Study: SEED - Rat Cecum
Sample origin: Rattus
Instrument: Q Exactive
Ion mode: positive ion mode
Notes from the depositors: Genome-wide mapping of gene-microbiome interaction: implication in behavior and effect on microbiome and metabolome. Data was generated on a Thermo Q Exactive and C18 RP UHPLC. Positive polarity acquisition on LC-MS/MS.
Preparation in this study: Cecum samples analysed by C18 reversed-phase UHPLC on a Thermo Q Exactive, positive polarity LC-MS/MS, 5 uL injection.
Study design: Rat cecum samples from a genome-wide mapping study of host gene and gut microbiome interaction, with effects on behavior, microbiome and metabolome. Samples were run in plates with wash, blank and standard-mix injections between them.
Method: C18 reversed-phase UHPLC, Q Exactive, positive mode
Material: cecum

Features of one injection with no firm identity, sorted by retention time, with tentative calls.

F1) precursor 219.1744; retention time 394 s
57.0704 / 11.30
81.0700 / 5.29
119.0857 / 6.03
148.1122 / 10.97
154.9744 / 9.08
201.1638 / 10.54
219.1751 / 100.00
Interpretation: Best ion formula, uncertain: C15H23O+.
Fragment ions: m/z 57.0704 C4H9+ | m/z 81.0700 C6H9+ | m/z 119.0857 C9H11+ | m/z 201.1638 C15H21+ loss of H2O | m/z 219.1751 C15H23O+ (precursor)
Possible structures for C15H22O [M+H]+ (probability): pentalen-13-al, CC1CCC2C(C=O)=CC3CC(C)(C)CC132 (9%) | pentacyclo[6.5.1.13,6.02,7.09,13]pentadecan-9-ol, OC12CCCC1C1CC2C2C3CCC(C3)C12 (4%) | something else (87%)

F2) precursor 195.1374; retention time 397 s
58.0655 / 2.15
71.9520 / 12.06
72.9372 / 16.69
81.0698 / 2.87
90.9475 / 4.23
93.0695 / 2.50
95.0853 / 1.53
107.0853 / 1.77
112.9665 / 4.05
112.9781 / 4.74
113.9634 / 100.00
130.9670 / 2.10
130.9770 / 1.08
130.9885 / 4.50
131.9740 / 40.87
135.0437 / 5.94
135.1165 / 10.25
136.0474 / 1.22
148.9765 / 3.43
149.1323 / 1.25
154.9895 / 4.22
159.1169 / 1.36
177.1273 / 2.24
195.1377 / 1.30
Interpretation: Likely formula C12H18O2 ([M+H]+, ion C12H19O2+). Some main peaks are unassigned, so the spectrum may be mixed.

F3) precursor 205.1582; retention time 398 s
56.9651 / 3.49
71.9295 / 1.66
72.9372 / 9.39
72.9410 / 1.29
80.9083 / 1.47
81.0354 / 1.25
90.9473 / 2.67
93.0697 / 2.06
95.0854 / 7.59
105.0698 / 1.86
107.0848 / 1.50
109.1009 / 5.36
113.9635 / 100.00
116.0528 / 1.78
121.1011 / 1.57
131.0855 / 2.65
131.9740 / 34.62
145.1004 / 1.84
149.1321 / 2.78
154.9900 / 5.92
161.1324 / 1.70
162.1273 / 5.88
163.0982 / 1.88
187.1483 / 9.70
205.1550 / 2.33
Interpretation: The ion is C14H21O+. Some main peaks are unassigned, so the spectrum may be mixed.
